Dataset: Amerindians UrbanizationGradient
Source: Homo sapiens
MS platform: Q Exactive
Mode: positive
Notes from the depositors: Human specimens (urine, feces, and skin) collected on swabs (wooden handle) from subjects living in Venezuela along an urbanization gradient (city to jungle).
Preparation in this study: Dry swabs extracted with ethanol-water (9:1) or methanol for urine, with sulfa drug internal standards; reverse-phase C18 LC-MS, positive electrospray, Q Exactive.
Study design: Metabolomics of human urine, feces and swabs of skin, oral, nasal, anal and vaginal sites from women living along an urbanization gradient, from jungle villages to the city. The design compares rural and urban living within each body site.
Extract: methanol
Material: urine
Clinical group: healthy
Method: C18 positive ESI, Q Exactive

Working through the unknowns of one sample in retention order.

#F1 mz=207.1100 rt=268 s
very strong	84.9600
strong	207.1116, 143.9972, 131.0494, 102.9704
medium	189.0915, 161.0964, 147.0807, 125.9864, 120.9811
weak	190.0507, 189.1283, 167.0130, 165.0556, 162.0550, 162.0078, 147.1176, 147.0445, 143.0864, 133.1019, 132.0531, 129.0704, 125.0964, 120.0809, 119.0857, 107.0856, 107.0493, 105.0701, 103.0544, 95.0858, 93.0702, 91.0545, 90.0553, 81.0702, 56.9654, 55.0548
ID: Ion formula probably C9H16N2NaO2+. This ion alone may not settle the call. Some main peaks are unassigned, so the spectrum may be mixed.

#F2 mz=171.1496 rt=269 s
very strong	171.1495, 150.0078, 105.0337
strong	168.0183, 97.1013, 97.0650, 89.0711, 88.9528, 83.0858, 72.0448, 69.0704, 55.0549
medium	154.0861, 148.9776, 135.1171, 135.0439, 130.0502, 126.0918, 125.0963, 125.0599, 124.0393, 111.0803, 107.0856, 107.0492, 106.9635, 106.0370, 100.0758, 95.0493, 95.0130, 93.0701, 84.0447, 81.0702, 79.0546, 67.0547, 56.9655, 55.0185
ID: Ion C9H19N2O+, likely [M+H]+ of C9H18N2O; structure open. This scan alone may not settle the call. (p = 0.87).
Peak assignments: 171.1495 C9H19N2O+ (precursor); 126.0918 C7H12NO+ loss of C2H7N; 125.0963 C8H13O+ loss of CH6N2; 111.0803 C7H11O+ loss of C2H8N2; 107.0856 C8H11+ loss of CH8N2O; 100.0758 C5H10NO+ loss of C4H9N; 97.1013 C7H13+ loss of C2H6N2O; 97.0650 C6H9O+ loss of C3H10N2; 93.0701 C7H9+ loss of C2H10N2O; 89.0711 C3H9N2O+ loss of C6H10; 84.0447 C4H6NO+ loss of C5H13N; 83.0858 C6H11+ loss of C3H8N2O; 81.0702 C6H9+ loss of C3H10N2O; 79.0546 C6H7+ loss of C3H12N2O; 72.0448 C3H6NO+ loss of C6H13N; 69.0704 C5H9+; 67.0547 C5H7+; 55.0549 C4H7+; 55.0185 C3H3O+

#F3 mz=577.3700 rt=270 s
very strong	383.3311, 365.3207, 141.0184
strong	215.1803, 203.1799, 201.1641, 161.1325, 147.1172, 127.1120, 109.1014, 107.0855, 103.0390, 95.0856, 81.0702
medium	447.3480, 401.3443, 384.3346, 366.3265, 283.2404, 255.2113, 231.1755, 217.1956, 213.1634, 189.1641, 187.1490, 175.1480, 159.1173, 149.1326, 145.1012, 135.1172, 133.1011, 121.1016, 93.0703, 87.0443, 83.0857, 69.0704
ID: Ion formula probably C33H53O8+. Likely class: Steroids and steroid derivatives. (p = 0.74).
Peak assignments: 447.3480 C28H47O4+; 383.3311 C27H43O+; 365.3207 C27H41+; 255.2113 C19H27+; 231.1755 C16H23O+; 217.1956 C16H25+; 215.1803 C16H23+; 213.1634 C16H21+; 203.1799 C15H23+; 201.1641 C15H21+; 189.1641 C14H21+; 187.1490 C14H19+; 175.1480 C13H19+; 161.1325 C12H17+; 159.1173 C12H15+; 149.1326 C11H17+; 147.1172 C11H15+; 145.1012 C11H13+; 141.0184 C6H5O4+; 135.1172 C10H15+; 133.1011 C10H13+; 127.1120 C8H15O+; 121.1016 C9H13+; 109.1014 C8H13+; 107.0855 C8H11+; 103.0390 C4H7O3+; 95.0856 C7H11+; 93.0703 C7H9+; 87.0443 C4H7O2+; 83.0857 C6H11+; 81.0702 C6H9+; 69.0704 C5H9+
